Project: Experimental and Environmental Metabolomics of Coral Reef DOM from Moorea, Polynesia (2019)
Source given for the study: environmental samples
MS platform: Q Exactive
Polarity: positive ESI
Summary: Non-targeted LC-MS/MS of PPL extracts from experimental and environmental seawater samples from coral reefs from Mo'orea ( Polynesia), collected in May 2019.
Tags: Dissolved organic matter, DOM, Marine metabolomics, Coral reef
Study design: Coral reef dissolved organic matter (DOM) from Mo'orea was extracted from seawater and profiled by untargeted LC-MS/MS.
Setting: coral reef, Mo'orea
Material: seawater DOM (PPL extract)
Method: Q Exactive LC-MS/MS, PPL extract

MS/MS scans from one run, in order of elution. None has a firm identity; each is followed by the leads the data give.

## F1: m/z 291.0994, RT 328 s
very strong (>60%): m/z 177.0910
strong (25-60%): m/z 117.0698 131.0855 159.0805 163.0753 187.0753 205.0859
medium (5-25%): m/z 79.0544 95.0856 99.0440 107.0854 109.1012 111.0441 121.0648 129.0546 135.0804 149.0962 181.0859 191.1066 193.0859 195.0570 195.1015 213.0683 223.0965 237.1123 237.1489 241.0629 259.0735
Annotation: Reads as calcium adduct ion (CaC10H21NO6+).

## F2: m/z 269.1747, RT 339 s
very strong (>60%): m/z 209.1171 [C12H17O3+ (loss of C3H8O)] 251.1277
strong (25-60%): m/z 81.0337 [C5H5O+ (loss of C10H20O3)] 93.0699 [C7H9+ (loss of C8H16O4)] 95.0492 [C6H7O+ (loss of C9H18O3)] 95.0856 [C7H11+ (loss of C8H14O4)] 107.0856 [C8H11+ (loss of C7H14O4)] 109.0649 [C7H9O+ (loss of C8H16O3)] 109.1012 [C8H13+ (loss of C7H12O4)] 119.0857 [C9H11+ (loss of C6H14O4)] 121.1012 123.0805 [C8H11O+ (loss of C7H14O3)] 125.0598 [C7H9O2+ (loss of C8H16O2)] 135.0804 [C9H11O+ (loss of C6H14O3)] 145.1012 [C11H13+ (loss of C4H12O4)] 149.0962 [C10H13O+ (loss of C5H12O3)] 151.1118 [C10H15O+ (loss of C5H10O3)] 159.1170 [C12H15+ (loss of C3H10O4)] 163.1118 [C11H15O+ (loss of C4H10O3)] 177.0912 177.1275 [C12H17O+ (loss of C3H8O3)] 191.1068 [C12H15O2+ (loss of C3H10O2)] 191.1428 [C13H19O+ (loss of C2H6O3)] 205.1225 [C13H17O2+ (loss of C2H8O2)] 223.1299 233.1176 233.1537 [C15H21O2+ (loss of 2 H2O)] 251.1642 [C15H23O3+ (loss of H2O)]
Annotation: Ion formula C15H25O4+; adduct and structure open.

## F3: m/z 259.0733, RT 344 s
very strong (>60%): m/z 177.0912 [C11H13O2+ (loss of CH3ClO2)] 205.0861 [C12H13O3+ (loss of H3ClO)] 259.0735 [C12H16ClO4+ precursor]
strong (25-60%): m/z 81.0701 [C6H9+ (loss of C6H7ClO4)] 83.0493 [C5H7O+ (loss of C7H9ClO3)] 97.0649 [C6H9O+ (loss of C6H7ClO3)] 107.0856 [C8H11+ (loss of C4H5ClO4)] 111.0441 [C6H7O2+ (loss of C6H9ClO2)] 113.0598 [C6H9O2+ (loss of C6H7ClO2)] 117.0699 [C9H9+ (loss of C3H7ClO4)] 125.0599 [C7H9O2+ (loss of C5H7ClO2)] 131.0856 [C10H11+ (loss of C2H5ClO4)] 135.0805 [C9H11O+ (loss of C3H5ClO3)] 149.0963 [C10H13O+ (loss of C2H3ClO3)] 159.0805 [C11H11O+ (loss of CH5ClO3)] 163.0755 [C10H11O2+ (loss of C2H5ClO2)] 163.1118 [C11H15O+ (loss of CHClO3)] 181.0860 [C10H13O3+ (loss of C2H3ClO)] 195.1016 [C11H15O3+ (loss of CHClO)] 199.0522 [C10H12ClO2+ (loss of C2H4O2)] 241.0633 [C12H14ClO3+ (loss of H2O)] 242.1471
medium (5-25%): m/z 93.0700 [C7H9+ (loss of C5H7ClO4)] 121.0648 [C8H9O+ (loss of C4H7ClO3)] 191.1069 [C12H15O2+ (loss of HClO2)] 217.0630 [C10H14ClO3+ (loss of C2H2O)] 223.0966 [C12H15O4+ (loss of HCl)] 224.1365
Annotation: Best ion formula, uncertain: C12H16ClO4+.
